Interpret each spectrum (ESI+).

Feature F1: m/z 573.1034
107.049: 100 <C7H7O+> | 313.035: 100 <C16H9O7+> | 153.018: 36 <C7H5O4+> | 383.040: 33 <C19H11O9+> | 425.052: 33 <C21H13O10+> | 407.040: 13 <C21H11O9+> | 355.045: 12 <C18H11O8+> | 339.050: 8 <C18H11O7+> | 327.051: 7 <C17H11O7+> | 341.031: 7 | 379.047: 6 | 121.065: 6 <C8H9O+> | 449.049: 5 <C23H13O10+> | 467.062: 5 <C23H15O11+> | 573.103: 4 <precursor> | 147.044: 4 <C9H7O2+> | 357.056: 4 | 165.859: 4 | 100.058: 4 | 63.071: 3 | 110.885: 3 | 106.003: 3
What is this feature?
C30H21O12+; most likely C30H20O12 as [M+H]+. No structure assigned. tR 10.3 min.

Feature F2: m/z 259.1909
129.055: 100 <C6H9O3+> | 111.044: 90 <C6H7O2+> | 101.060: 75 <C5H9O2+> | 147.065: 67 <C6H11O4+> | 71.086: 27 <C5H11+> | 57.070: 23 <C4H9+> | 83.049: 11 <C5H7O+> | 55.055: 10 <C4H7+> | 59.050: 1
What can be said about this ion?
Likely Mono(2-ethylhexyl) adipate, CCCCC(CC)COC(=O)CCCCC(=O)O or a close isomer (C14H26O4, [M+H]+). Class: Fatty Acyls. tR 10.8 min.
Ranked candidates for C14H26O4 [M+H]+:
- Mono(2-ethylhexyl) adipate, CCCCC(CC)COC(=O)CCCCC(=O)O, p=0.40
- Diisobutyl adipate, CC(C)COC(=O)CCCCC(=O)OCC(C)C, p=0.04
- none of these, p=0.56

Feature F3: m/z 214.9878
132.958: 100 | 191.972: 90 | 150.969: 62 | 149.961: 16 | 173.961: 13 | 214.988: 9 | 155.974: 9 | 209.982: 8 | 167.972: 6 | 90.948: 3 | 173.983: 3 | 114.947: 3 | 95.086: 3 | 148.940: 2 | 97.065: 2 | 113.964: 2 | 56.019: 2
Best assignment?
Likely inorganic or metal-containing ion. tR 10.3 min.

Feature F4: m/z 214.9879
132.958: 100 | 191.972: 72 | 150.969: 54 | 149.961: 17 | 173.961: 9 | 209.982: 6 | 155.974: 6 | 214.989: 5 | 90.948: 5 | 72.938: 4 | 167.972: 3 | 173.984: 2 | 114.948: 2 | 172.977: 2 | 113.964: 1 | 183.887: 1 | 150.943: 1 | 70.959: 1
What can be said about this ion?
Likely inorganic or metal-containing ion. tR 9.9 min.

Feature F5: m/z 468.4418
468.442: 100 <precursor> | 368.353: 91 <C23H46NO2+> | 311.295: 63 <C20H39O2+> | 102.091: 34 <C5H12NO+> | 62.061: 25 <C2H8NO+> | 85.065: 11 <C5H9O+> | 328.321: 10 <C20H42NO2+> | 123.117: 8 <C9H15+> | 84.081: 5 <C5H10N+> | 57.070: 5 <C4H9+> | 83.086: 4 <C6H11+> | 52.049: 4 | 112.874: 3 | 284.037: 3 | 67.971: 2 | 57.067: 2
Annotation?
Likely CCCCCCCCCCCCCCCCCC(=O)OCCN1C(C)(C)CC(O)CC1(C)C or a close isomer (C29H57NO3, [M+H]+). Class: Fatty Acyls. tR 10.8 min.
Ranked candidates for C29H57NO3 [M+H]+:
- CCCCCCCCCCCCCCCCCC(=O)OCCN1C(C)(C)CC(O)CC1(C)C, p=0.72
- none of these, p=0.28

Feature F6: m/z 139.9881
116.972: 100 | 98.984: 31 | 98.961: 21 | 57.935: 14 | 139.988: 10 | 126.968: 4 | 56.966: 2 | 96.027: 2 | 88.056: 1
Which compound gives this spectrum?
Likely inorganic or metal-containing ion. tR 10.7 min.

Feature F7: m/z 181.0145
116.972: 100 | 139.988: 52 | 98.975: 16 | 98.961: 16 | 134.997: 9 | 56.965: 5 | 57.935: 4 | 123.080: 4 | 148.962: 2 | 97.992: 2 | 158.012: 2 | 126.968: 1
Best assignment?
Likely inorganic or metal-containing ion. tR 10.3 min.

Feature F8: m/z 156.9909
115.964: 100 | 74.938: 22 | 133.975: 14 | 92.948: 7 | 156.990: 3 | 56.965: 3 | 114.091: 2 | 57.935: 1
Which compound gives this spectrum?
Likely inorganic or metal-containing ion. tR 10.5 min.

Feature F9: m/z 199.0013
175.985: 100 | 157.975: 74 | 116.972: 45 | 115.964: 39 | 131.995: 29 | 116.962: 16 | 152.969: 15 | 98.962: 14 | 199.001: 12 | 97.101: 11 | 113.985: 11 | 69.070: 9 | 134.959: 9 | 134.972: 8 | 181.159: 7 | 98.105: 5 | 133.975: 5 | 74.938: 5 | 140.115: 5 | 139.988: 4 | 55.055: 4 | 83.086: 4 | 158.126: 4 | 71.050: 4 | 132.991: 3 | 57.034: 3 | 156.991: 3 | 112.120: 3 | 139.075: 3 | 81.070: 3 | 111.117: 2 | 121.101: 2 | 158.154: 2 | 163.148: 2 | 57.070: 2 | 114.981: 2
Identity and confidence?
Likely inorganic or metal-containing ion. tR 10.7 min.

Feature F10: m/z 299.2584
81.070: 100 <C6H9+> | 95.086: 84 <C7H11+> | 83.086: 77 <C6H11+> | 71.086: 77 <C5H11+> | 57.070: 66 <C4H9+> | 69.070: 56 <C5H9+> | 97.101: 56 <C7H13+> | 109.101: 53 <C8H13+> | 155.143: 40 <C10H19O+> | 263.237: 36 <C18H31O+ loss of 2 H2O> | 245.227: 35 <C18H29+ loss of 3 H2O> | 123.117: 35 <C9H15+> | 141.128: 29 <C9H17O+> | 133.101: 28 <C10H13+> | 67.055: 27 <C5H7+> | 299.259: 22 <precursor> | 85.101: 20 <C6H13+> | 119.086: 19 <C9H11+> | 93.070: 19 <C7H9+> | 111.117: 19 <C8H15+> | 107.085: 18 <C8H11+> | 121.101: 18 <C9H13+> | 55.055: 18 <C4H7+> | 281.247: 16 <C18H33O2+ loss of H2O> | 135.117: 15 <C10H15+> | 161.133: 15 <C12H17+> | 151.112: 13 <C10H15O+> | 147.117: 13 <C11H15+> | 175.148: 13 | 163.149: 13 <C12H19+> | 137.133: 13 <C10H17+> | 179.143: 12 | 105.070: 11 <C8H9+> | 149.133: 11 <C11H17+> | 91.054: 10 <C7H7+> | 79.054: 10 <C6H7+>
Annotation?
C18H35O3+; most likely C18H34O3 as [M+H]+. No structure assigned. Class: Fatty Acyls. tR 10.8 min.
Ranked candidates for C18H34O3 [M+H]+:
- 9-Oxooctadecanoic acid, CCCCCCCCCC(=O)CCCCCCCC(=O)O, p=0.30
- 10-Oxooctadecanoic acid, CCCCCCCCC(=O)CCCCCCCCC(=O)O, p=0.05
- FA 18:1+1O, CCCCCCCCC1OC1CCCCCCCC(=O)O, p=0.04
- none of these, p=0.61

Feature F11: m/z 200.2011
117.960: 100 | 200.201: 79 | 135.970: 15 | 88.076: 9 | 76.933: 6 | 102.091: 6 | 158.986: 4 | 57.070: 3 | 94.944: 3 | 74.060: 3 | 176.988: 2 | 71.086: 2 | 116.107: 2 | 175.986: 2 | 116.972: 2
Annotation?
Ion formula probably C12H26NO+. Some main peaks are unassigned, so the spectrum may be mixed. tR 10.8 min.

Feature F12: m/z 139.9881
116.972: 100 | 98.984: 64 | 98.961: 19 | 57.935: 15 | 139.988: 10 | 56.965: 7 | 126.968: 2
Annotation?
Likely inorganic or metal-containing ion. tR 10.3 min.

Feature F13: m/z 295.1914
221.117: 100 <C13H17O3+ loss of C4H10O> | 85.029: 84 <C4H5O2+> | 57.070: 40 <C4H9+> | 101.023: 34 <C4H5O3+> | 193.122: 28 <C12H17O2+> | 295.191: 27 <precursor> | 175.112: 27 <C12H15O+> | 139.112: 22 <C9H15O+> | 239.128: 18 <C13H19O4+ loss of C4H8> | 83.086: 14 <C6H11+> | 203.107: 12 | 133.102: 10 <C10H13+> | 161.097: 9 <C11H13O+> | 165.056: 9 <C9H9O3+> | 121.102: 8 <C9H13+> | 179.107: 7 <C11H15O2+> | 119.086: 5 <C9H11+> | 221.139: 5 | 55.055: 5 <C4H7+> | 99.044: 4 <C5H7O2+> | 137.060: 4 | 195.175: 4 | 73.029: 4 | 123.081: 4 | 55.019: 4 | 81.070: 4 | 137.097: 4 | 93.070: 3 | 277.178: 3 | 151.112: 3 | 69.070: 3 | 67.055: 3 | 134.903: 3 | 134.913: 3 | 98.915: 3 | 135.117: 3
What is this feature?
C17H27O4+; most likely C17H26O4 as [M+H]+. No structure assigned. tR 10.2 min.

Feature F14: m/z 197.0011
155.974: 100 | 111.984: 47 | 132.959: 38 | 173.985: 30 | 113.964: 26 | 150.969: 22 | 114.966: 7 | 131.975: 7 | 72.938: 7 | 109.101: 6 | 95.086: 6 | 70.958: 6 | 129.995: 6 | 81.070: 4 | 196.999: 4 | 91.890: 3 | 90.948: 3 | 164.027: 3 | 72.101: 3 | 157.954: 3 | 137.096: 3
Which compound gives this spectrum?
Likely inorganic or metal-containing ion. tR 10.3 min.

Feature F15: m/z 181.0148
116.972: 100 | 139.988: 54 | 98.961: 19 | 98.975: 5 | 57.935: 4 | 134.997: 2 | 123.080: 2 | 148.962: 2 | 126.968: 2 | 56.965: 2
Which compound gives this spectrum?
Likely inorganic or metal-containing ion. tR 10.8 min.

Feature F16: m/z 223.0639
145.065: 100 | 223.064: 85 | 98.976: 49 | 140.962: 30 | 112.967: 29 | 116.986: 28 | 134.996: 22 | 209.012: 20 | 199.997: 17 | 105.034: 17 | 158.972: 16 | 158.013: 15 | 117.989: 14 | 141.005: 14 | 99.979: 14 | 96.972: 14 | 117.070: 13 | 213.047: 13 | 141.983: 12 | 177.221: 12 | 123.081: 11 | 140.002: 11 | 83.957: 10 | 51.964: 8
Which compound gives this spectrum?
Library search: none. No confident formula. tR 10.6 min.

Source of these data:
Source: Parabacteroides distasonis
Mass spectrometer: Q Exactive
Extract: methanol-water 1:1
Setting: anaerobic
Material: bacterial culture
Method: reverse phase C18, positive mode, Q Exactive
Medium: PBS 1x enriched with chemical compounds
Time: 72 h
Dataset: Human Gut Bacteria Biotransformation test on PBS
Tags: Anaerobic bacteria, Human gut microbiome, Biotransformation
